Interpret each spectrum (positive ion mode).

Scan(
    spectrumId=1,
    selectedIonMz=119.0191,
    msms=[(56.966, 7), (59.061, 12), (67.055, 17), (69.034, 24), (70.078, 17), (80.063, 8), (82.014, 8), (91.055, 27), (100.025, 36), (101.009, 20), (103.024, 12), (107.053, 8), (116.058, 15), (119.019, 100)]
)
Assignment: Precursor loses H2O to 101.009. Collision energy 27.5.

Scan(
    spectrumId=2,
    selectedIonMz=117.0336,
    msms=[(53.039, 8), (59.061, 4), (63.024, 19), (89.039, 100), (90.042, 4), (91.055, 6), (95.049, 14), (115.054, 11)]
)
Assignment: Ion formula probably C8H5O+. (p = 0.86). Collision energy 27.5.
Annotated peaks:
63.024 C5H3+ (loss of C3H2O)
89.039 C7H5+ (loss of CO)

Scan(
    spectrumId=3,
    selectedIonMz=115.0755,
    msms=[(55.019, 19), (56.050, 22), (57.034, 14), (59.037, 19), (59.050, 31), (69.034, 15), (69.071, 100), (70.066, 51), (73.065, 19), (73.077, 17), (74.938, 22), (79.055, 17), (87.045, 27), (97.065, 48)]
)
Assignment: Precursor loses H2O to 97.065, C2H4 to 87.045, C2H2O to 73.065, CH2O2 to 69.071. Small ions: 97.065 C6H9O+, 87.045 C4H7O2+. Collision energy 27.5.

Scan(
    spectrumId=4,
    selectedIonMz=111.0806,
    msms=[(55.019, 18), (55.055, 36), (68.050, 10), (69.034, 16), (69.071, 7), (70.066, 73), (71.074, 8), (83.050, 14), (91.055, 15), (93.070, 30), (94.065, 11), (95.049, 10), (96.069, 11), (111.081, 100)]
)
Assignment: Precursor loses H2O to 93.070, C2H4 to 83.050, C3H6 to 69.034, C4H8 to 55.019. Small ions: 95.049 C6H7O+, 93.070 C7H9+, 83.050 C5H7O+. Collision energy 27.5.

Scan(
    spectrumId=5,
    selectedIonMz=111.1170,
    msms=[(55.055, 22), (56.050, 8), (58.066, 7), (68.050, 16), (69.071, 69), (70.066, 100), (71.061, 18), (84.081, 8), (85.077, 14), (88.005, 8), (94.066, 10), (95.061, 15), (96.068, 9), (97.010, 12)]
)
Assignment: Precursor loses C3H6 to 69.071, C4H8 to 55.055. Collision energy 27.5.

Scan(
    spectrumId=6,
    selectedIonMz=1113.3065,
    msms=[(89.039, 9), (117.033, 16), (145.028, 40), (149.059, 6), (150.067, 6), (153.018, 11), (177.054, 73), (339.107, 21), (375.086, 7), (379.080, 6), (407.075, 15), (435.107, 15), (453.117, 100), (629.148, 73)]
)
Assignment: Ion formula probably C52H57O27+. (p = 0.58). Collision energy 27.5.
Annotated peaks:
89.039 C7H5+
117.033 C8H5O+
145.028 C9H5O2+
149.059 C9H9O2+
153.018 C7H5O4+
177.054 C10H9O3+
339.107 C16H19O8+
375.086 C22H15O6+
435.107 C24H19O8+
453.117 C24H21O9+

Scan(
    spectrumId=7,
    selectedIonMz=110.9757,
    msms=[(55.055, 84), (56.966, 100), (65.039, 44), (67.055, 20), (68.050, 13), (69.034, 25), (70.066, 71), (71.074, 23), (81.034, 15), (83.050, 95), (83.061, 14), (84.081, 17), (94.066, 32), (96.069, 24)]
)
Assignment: Unknown. Collision energy 27.5.

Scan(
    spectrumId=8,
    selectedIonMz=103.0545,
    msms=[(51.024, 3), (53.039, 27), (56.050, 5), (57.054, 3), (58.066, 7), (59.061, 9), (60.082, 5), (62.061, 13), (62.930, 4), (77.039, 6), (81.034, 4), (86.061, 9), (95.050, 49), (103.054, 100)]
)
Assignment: Ion formula probably C8H7+. The call may need more than this one scan. Collision energy 27.5.

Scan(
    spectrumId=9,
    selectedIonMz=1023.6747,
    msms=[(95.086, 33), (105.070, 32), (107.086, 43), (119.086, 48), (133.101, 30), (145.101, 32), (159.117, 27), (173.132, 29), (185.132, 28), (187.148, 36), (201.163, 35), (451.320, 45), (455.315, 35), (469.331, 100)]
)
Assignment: Small ions: 173.132 C13H17+, 159.117 C12H15+, 145.101 C11H13+, 133.101 C10H13+, 119.086 C9H11+, 107.086 C8H11+, 105.070 C8H9+, 95.086 C7H11+. Collision energy 27.5.

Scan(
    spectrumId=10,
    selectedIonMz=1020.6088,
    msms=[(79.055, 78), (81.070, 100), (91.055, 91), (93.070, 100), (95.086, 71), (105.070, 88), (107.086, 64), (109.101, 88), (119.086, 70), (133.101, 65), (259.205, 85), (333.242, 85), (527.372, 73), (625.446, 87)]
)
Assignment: Small ions: 133.101 C10H13+, 119.086 C9H11+, 109.101 C8H13+, 107.086 C8H11+, 105.070 C8H9+, 95.086 C7H11+, 93.070 C7H9+, 91.055 C7H7+, 81.070 C6H9+, 79.055 C6H7+. Often a marker: 91.055 (benzyl or tropylium); isomers are possible. Collision energy 27.5.

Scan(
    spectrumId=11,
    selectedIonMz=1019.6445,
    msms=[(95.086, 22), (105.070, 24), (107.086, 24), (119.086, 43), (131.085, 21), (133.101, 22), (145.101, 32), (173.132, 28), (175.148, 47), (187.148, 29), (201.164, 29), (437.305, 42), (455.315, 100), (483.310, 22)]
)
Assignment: Small ions: 173.132 C13H17+, 145.101 C11H13+, 133.101 C10H13+, 131.085 C10H11+, 119.086 C9H11+, 107.086 C8H11+, 105.070 C8H9+, 95.086 C7H11+. Collision energy 27.5.

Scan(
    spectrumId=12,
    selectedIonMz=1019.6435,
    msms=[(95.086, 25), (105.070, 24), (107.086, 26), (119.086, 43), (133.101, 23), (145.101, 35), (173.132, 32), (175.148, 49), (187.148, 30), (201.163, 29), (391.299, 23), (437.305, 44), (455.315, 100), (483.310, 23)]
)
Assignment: Small ions: 173.132 C13H17+, 145.101 C11H13+, 133.101 C10H13+, 119.086 C9H11+, 107.086 C8H11+, 105.070 C8H9+, 95.086 C7H11+. Collision energy 27.5.

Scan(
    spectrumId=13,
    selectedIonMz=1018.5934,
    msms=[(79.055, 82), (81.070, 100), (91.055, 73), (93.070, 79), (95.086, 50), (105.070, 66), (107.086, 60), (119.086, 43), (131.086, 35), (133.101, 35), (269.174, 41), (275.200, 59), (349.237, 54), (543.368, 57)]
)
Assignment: Ion formula probably C51H88NO19+. (p = 0.56). Collision energy 27.5.
Annotated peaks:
79.055 C6H7+
81.070 C6H9+
91.055 C7H7+
93.070 C7H9+
95.086 C7H11+
105.070 C8H9+
107.086 C8H11+
119.086 C9H11+
131.086 C10H11+
133.101 C10H13+
269.174 C15H25O4+
275.200 C18H27O2+
349.237 C21H33O4+

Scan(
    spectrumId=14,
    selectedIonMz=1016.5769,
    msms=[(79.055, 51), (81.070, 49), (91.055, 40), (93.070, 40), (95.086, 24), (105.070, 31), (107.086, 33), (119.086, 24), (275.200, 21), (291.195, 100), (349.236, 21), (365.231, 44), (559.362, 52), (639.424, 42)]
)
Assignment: Ion formula probably C51H86NO19+. (p = 0.56). Collision energy 27.5.
Annotated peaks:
79.055 C6H7+
81.070 C6H9+
91.055 C7H7+
93.070 C7H9+
95.086 C7H11+
105.070 C8H9+
107.086 C8H11+
119.086 C9H11+
275.200 C18H27O2+
291.195 C18H27O3+
349.236 C21H33O4+
365.231 C21H33O5+
559.362 C33H51O7+
639.424 C39H59O7+

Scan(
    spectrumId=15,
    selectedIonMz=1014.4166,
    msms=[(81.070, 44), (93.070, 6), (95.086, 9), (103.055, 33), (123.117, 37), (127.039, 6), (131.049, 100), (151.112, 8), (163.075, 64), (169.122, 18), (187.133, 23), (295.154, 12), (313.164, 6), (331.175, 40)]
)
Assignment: Small ions: 169.122 C10H17O2+, 151.112 C10H15O+, 127.039 C6H7O3+, 123.117 C9H15+, 103.055 C8H7+, 95.086 C7H11+, 93.070 C7H9+, 81.070 C6H9+. Collision energy 27.5.

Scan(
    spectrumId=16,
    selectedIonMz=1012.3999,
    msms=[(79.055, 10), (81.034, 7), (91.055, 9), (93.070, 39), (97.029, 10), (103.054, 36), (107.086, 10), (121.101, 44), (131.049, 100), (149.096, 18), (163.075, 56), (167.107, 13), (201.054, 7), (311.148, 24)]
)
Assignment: Small ions: 149.096 C10H13O+, 121.101 C9H13+, 107.086 C8H11+, 103.054 C8H7+, 97.029 C5H5O2+, 93.070 C7H9+, 91.055 C7H7+, 81.034 C5H5O+, 79.055 C6H7+. Collision energy 27.5.

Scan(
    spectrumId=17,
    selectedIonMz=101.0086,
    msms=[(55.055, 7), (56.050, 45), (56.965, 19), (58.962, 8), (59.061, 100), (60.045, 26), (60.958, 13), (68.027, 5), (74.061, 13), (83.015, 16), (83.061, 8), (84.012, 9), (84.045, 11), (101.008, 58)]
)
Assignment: Not annotated. Collision energy 27.5.

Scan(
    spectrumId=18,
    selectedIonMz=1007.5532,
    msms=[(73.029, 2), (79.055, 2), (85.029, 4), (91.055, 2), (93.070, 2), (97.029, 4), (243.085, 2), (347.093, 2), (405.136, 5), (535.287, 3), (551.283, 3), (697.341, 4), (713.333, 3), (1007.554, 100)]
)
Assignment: Ion formula probably C51H84NaO18+. (p = 0.64). Collision energy 27.5.
Annotated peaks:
73.029 C3H5O2+
79.055 C6H7+
85.029 C4H5O2+
91.055 C7H7+
93.070 C7H9+
97.029 C5H5O2+
243.085 C9H16NaO6+
405.136 C15H26NaO11+
697.341 C33H54NaO14+
1007.554 precursor

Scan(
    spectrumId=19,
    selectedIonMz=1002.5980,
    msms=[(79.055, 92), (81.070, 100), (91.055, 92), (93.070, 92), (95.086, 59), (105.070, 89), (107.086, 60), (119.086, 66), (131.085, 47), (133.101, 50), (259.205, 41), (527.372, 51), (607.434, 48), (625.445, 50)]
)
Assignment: Ion formula probably C51H88NO18+. (p = 0.63). Collision energy 27.5.
Annotated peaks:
79.055 C6H7+
81.070 C6H9+
91.055 C7H7+
93.070 C7H9+
95.086 C7H11+
105.070 C8H9+
107.086 C8H11+
119.086 C9H11+
131.085 C10H11+
133.101 C10H13+
259.205 C18H27O+
625.445 C39H61O6+

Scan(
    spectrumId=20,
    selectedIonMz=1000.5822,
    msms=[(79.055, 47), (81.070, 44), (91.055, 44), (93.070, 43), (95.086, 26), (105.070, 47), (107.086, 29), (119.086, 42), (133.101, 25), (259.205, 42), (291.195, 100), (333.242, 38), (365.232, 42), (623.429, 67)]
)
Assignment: Small ions: 133.101 C10H13+, 119.086 C9H11+, 107.086 C8H11+, 105.070 C8H9+, 95.086 C7H11+, 93.070 C7H9+, 91.055 C7H7+, 81.070 C6H9+, 79.055 C6H7+. Often a marker: 91.055 (benzyl or tropylium); isomers are possible. Collision energy 27.5.

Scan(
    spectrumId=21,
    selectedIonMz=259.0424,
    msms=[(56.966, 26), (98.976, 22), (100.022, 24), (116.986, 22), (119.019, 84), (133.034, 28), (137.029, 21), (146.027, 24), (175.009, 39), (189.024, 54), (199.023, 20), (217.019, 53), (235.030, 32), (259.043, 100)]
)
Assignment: Precursor loses C2H4O2 to 199.023. Collision energy 27.5.

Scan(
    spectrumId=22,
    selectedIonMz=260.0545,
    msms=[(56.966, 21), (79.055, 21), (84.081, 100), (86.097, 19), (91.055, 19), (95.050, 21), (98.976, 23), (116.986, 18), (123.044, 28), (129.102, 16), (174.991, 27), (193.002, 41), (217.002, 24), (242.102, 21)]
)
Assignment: Small ions: 123.044 C7H7O2+, 95.050 C6H7O+, 91.055 C7H7+. Often a marker: 91.055 (benzyl or tropylium); isomers are possible. Collision energy 27.5.

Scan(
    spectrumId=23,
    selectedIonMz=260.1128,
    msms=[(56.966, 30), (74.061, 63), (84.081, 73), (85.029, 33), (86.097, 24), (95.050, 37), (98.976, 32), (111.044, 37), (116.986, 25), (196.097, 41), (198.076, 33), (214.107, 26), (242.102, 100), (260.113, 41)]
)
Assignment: C11H18NO6+; most likely C11H17NO6 as [M+H]+. No structure assigned. (p = 0.72). Collision energy 27.5.
Annotated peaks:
74.061 C3H8NO+
84.081 C5H10N+
85.029 C4H5O2+
86.097 C5H12N+
95.050 C6H7O+
111.044 C6H7O2+
196.097 C10H14NO3+ (loss of CH2O2 + H2O)
198.076 C9H12NO4+ (loss of C2H6O2)
214.107 C10H16NO4+ (loss of CH2O2)
242.102 C11H16NO5+ (loss of H2O)
260.113 precursor

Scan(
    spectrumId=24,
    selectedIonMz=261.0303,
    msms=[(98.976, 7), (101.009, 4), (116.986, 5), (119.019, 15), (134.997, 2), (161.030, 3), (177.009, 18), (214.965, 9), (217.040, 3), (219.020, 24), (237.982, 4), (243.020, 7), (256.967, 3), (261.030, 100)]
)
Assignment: Precursor loses H2O to 243.020, C2H2O to 219.020, CO2 to 217.040. Collision energy 27.5.

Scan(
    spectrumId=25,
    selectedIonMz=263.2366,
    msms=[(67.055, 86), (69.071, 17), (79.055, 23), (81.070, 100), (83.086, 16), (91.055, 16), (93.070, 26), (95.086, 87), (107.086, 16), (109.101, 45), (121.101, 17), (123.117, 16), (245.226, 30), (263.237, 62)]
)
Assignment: Ion formula C18H31O+; adduct and structure open. Likely class: Fatty Acyls. (p = 1.00). Collision energy 27.5.
Annotated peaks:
67.055 C5H7+
69.071 C5H9+
79.055 C6H7+
81.070 C6H9+
83.086 C6H11+
91.055 C7H7+
93.070 C7H9+
95.086 C7H11+
107.086 C8H11+
109.101 C8H13+
121.101 C9H13+
123.117 C9H15+
245.226 C18H29+ (loss of H2O)
263.237 precursor

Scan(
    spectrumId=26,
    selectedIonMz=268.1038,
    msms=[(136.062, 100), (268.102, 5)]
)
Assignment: Likely Adenosine, Nc1ncnc2c1ncn2C1OC(CO)C(O)C1O (C10H13N5O4, [M+H]+). (p = 0.84). Collision energy 27.5.
Structure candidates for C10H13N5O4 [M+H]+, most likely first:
Adenosine, Nc1ncnc2c1ncn2C1OC(CO)C(O)C1O (0.84)
something else (0.16)
Annotated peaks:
136.062 C5H6N5+ protonated adenine
268.102 precursor

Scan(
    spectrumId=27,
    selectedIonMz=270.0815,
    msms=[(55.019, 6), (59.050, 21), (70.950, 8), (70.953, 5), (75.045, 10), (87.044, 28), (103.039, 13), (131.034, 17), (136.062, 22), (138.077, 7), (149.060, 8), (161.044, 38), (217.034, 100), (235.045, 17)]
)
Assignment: C8H16NO9+; most likely C8H12O9 as [M+NH4]+. No structure assigned. (p = 0.89). Collision energy 27.5.
Annotated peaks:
55.019 C3H3O+
59.050 C3H7O+
75.045 C3H7O2+
87.044 C4H7O2+
103.039 C4H7O3+
131.034 C5H7O4+
161.044 C6H9O5+
217.034 C8H9O7+ (loss of 2 H2O + NH3)
235.045 C8H11O8+ (loss of H2O + NH3)

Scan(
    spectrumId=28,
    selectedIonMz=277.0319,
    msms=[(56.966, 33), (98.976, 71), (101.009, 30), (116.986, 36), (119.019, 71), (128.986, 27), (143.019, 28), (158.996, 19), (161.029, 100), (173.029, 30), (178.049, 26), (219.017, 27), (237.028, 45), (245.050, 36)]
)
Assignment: Not annotated. Collision energy 27.5.

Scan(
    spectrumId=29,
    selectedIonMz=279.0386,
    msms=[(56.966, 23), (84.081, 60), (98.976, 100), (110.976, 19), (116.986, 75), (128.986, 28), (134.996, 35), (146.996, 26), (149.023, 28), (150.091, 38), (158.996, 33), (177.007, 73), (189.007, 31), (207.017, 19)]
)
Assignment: Likely calcium adduct ion: CaC8H15O8+. (p = 0.93). Collision energy 27.5.

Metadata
Species named by the depositors: Catalpa ovata
Mass spectrometer: Q Exactive
Project: Reference metabolome of Catalpa ovata, several tissues, redundant spectra removed
